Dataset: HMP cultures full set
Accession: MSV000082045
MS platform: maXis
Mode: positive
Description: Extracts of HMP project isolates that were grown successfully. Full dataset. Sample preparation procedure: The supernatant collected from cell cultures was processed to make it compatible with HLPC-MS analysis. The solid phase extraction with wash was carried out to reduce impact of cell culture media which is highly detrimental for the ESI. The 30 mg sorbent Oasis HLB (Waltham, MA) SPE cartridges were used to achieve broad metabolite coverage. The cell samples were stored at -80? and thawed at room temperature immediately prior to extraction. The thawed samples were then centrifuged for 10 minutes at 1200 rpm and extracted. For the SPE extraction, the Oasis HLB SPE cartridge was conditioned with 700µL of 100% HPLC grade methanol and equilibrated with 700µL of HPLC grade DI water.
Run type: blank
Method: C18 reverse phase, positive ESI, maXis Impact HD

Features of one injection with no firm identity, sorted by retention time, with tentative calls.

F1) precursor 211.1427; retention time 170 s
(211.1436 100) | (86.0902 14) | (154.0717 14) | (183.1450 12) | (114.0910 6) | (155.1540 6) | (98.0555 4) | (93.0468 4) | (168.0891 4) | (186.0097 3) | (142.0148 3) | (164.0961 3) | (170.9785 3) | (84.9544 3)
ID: Best ion formula, uncertain: C11H19N2O2+.

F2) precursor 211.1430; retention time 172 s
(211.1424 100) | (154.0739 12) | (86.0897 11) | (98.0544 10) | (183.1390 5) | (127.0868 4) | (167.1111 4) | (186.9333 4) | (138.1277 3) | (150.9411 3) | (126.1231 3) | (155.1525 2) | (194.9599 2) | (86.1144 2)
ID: Best ion formula, uncertain: C11H19N2O2+. A better scan would help confirm this.

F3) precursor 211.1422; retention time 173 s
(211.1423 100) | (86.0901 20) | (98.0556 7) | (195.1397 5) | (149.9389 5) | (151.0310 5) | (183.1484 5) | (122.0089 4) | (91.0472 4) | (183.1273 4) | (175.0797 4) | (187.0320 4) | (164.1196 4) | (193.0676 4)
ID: Composition C11H19N2O2+; not identified further. A better scan would help confirm this.

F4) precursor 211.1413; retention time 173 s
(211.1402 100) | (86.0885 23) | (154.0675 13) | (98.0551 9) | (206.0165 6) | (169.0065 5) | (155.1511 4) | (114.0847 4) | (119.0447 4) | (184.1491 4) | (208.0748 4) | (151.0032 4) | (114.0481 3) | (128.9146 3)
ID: Best ion formula, uncertain: C6H19N4O4+. Possibly formed in the source.

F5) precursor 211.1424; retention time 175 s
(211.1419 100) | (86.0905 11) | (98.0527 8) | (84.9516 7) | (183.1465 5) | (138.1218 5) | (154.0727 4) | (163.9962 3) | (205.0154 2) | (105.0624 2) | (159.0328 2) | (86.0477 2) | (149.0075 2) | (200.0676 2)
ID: Composition C11H19N2O2+; not identified further. A better scan would help confirm this.

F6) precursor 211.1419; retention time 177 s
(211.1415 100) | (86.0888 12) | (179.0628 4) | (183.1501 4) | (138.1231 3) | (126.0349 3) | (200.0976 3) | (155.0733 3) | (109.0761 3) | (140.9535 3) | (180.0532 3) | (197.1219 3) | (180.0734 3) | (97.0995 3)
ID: No confident formula. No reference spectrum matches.

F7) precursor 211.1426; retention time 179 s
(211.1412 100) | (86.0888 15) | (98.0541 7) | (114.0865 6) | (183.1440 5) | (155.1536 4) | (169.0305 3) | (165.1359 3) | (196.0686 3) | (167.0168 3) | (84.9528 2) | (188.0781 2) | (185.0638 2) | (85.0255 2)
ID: Neutral losses: CH2O2 to 165.1359. No confident formula. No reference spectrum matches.

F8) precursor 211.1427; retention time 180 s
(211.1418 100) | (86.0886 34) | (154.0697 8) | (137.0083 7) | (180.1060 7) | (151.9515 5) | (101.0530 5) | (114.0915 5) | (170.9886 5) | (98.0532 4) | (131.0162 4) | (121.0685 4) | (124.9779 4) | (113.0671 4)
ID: Composition C11H19N2O2+; not identified further. A better scan would help confirm this.

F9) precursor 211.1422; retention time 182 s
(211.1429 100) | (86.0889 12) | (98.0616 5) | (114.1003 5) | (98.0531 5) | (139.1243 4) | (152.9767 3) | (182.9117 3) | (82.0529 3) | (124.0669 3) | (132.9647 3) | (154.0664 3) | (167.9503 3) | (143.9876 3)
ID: Composition C11H19N2O2+; not identified further. A better scan would help confirm this.

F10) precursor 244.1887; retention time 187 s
(226.1777 100) <C13H24NO2+ (H2O lost)> | (180.1689 11) | (198.1826 9) | (227.1651 8) <C13H23O3+ (NH3 lost)> | (152.0518 8) | (163.1514 7) | (128.0980 7) | (181.1679 7) | (181.1445 6) | (156.1415 6) | (209.1611 6) | (211.1387 6) | (111.0721 6) | (191.1454 6)
ID: Ion C13H26NO3+, likely [M+H]+ of C13H25NO3; structure open. A better scan would help confirm this. Confidence 0.90.
Possible structures for C13H25NO3 [M+H]+ (probability): N-Undecanoylglycine, CCCCCCCCCCC(=O)NCC(=O)O (19%); not listed (81%)

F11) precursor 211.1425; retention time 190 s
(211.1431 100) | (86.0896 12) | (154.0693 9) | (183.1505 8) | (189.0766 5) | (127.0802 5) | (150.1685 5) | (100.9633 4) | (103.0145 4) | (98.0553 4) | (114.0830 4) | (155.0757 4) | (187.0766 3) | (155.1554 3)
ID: Composition C11H19N2O2+; not identified further. A better scan would help confirm this.

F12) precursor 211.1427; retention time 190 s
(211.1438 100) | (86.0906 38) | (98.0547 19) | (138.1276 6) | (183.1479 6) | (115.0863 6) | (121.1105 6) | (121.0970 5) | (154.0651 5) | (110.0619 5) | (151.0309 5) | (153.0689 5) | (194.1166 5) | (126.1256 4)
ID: Composition C11H19N2O2+; not identified further. A better scan would help confirm this.

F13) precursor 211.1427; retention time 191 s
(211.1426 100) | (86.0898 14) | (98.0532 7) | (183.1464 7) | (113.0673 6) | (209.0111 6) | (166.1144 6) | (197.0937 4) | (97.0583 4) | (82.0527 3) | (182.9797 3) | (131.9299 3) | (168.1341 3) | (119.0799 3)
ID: Best ion formula, uncertain: C11H19N2O2+. A better scan would help confirm this.

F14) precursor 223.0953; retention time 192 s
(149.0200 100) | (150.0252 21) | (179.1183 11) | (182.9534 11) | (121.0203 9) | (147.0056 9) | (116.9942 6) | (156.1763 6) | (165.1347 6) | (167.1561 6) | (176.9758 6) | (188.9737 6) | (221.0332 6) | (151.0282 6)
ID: Ion C12H15O4+, likely [M+H]+ of C12H14O4; structure open. Some main peaks are unassigned, so the spectrum may be mixed.

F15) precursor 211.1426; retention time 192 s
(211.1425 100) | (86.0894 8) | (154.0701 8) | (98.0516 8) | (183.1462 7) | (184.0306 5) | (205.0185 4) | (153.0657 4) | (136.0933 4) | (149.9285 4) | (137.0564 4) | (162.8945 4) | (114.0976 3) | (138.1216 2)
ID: Best ion formula, uncertain: C11H19N2O2+. A better scan would help confirm this.

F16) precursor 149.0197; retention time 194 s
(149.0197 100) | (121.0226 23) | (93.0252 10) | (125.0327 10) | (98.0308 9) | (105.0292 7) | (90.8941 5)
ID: Best ion formula, uncertain: C6H6NaO3+. Another ion of the same compound would help confirm this.

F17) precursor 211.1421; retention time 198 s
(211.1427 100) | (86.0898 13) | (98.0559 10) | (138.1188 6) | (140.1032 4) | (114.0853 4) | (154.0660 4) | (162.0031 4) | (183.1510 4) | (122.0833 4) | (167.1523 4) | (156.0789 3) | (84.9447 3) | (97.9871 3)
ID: Composition C11H19N2O2+; not identified further. A better scan would help confirm this.

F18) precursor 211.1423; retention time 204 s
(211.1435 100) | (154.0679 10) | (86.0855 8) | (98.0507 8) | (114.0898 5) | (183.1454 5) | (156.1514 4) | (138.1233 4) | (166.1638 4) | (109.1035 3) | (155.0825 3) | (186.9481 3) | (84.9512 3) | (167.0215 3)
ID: Composition C11H19N2O2+; not identified further. A better scan would help confirm this.

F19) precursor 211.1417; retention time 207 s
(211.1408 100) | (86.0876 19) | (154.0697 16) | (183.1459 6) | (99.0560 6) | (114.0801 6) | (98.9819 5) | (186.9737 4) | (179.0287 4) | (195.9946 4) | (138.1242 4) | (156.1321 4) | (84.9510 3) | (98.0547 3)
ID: Neutral losses: CO to 183.1459. No confident formula. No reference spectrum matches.

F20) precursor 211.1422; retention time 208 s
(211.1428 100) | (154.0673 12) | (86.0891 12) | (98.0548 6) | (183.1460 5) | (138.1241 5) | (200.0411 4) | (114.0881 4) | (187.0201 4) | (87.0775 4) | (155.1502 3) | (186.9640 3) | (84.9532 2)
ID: Composition C11H19N2O2+; not identified further. A better scan would help confirm this.

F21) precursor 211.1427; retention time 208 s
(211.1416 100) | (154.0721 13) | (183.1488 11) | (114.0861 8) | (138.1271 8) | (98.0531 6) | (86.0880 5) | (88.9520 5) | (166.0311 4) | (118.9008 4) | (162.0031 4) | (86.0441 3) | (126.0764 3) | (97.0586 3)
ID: No confident formula. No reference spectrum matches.

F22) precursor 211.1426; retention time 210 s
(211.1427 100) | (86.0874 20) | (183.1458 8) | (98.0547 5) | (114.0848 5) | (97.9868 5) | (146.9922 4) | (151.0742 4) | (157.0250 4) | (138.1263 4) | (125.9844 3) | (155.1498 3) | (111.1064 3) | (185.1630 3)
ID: Composition C11H19N2O2+; not identified further. A better scan would help confirm this.

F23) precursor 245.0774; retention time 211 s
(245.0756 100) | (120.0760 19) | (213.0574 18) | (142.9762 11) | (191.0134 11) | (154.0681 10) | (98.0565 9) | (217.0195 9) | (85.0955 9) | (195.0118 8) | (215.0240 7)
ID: Best ion formula, uncertain: C12H14NaO4+. A better scan would help confirm this.

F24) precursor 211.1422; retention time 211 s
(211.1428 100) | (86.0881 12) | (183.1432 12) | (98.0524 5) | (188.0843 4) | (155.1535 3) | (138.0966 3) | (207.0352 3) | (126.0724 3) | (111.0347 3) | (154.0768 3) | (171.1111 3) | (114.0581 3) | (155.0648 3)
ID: Composition C11H19N2O2+; not identified further. A better scan would help confirm this.

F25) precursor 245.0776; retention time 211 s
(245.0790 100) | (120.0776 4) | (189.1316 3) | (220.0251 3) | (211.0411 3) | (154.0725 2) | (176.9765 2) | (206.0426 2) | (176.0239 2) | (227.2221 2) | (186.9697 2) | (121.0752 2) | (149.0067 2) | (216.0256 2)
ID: Best ion formula, uncertain: C12H14NaO4+. A better scan would help confirm this.

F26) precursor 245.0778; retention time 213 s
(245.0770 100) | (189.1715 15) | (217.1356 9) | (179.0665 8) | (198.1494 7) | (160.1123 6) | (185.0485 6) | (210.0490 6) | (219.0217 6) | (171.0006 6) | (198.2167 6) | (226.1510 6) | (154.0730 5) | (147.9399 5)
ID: Best ion formula, uncertain: C12H14NaO4+. A better scan would help confirm this.

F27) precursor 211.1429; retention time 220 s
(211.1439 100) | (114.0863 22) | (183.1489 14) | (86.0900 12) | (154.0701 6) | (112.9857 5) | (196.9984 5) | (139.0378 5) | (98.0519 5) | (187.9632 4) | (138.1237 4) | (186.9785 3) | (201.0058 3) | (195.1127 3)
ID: Composition C11H19N2O2+; not identified further.

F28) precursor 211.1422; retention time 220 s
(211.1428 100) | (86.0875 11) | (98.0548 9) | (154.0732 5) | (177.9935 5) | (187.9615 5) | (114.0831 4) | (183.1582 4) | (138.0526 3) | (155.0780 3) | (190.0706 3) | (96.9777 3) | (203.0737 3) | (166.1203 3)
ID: Composition C11H19N2O2+; not identified further. A better scan would help confirm this.

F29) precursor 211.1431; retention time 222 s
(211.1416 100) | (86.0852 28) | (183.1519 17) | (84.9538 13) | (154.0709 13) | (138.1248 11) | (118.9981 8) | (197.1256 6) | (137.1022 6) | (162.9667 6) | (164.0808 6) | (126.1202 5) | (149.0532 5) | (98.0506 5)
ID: Composition C11H19N2O2+; not identified further. A better scan would help confirm this.
